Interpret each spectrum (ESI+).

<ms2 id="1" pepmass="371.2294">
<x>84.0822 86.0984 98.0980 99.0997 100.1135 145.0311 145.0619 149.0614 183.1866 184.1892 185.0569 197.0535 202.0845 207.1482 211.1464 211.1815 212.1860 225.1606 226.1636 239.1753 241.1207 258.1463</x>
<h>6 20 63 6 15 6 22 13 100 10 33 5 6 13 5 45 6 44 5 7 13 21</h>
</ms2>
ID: Composition C16H35O9+; not identified further. A better scan would help confirm this. Much of the strong signal is not assigned to this ion. tR 2.9 min.

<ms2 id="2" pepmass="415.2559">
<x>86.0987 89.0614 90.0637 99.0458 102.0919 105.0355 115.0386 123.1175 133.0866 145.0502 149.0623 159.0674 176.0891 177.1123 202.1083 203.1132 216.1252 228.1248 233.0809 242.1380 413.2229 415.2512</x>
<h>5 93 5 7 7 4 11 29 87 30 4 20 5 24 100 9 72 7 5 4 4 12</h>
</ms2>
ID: Composition C18H39O10+; not identified further. Confidence 1.00. tR 3.0 min.
Annotated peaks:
  415.2512 precursor
  177.1123 C8H17O4+
  145.0502 C6H9O4+
  133.0866 C6H13O3+
  123.1175 C9H15+
  115.0386 C5H7O3+
  99.0458 C5H7O2+
  89.0614 C4H9O2+

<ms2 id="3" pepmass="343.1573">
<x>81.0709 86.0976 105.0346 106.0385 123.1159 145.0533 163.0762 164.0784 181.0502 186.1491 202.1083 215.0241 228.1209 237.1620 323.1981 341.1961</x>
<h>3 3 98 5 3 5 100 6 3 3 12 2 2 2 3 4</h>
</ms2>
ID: [M+H]+ of C20H22O5; a weak lead is Di(propylene glycol) dibenzoate, CC(COCC(C)OC(=O)c1ccccc1)OC(=O)c1ccccc1 or something close to it. A better scan would help confirm this. Confidence 0.55. tR 2.9 min.
Annotated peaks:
  163.0762 C10H11O2+
  105.0346 C7H5O+
Structure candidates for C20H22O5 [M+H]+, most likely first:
  0.33 Di(propylene glycol) dibenzoate, CC(COCC(C)OC(=O)c1ccccc1)OC(=O)c1ccccc1
  0.21 2-(2-benzoyloxypropoxy)propyl benzoate, CC(COC(=O)c1ccccc1)OCC(C)OC(=O)c1ccccc1
  0.10 3-(3-benzoyloxypropoxy)propyl benzoate, O=C(OCCCOCCCOC(=O)c1ccccc1)c1ccccc1
  0.03 3-(2-benzoyloxypropoxy)propyl benzoate, CC(COCCCOC(=O)c1ccccc1)OC(=O)c1ccccc1
  0.33 other

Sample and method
Sample origin: Homo sapiens
Acquired on: maXis
Preparation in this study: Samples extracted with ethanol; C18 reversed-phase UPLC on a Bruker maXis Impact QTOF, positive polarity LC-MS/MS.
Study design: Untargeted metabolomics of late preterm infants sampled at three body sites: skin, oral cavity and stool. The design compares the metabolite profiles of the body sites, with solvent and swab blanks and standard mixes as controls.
Clinical group: healthy late preterm infant
Method: C18 RP-UPLC maXis Impact positive mode
Material: feces
Accession: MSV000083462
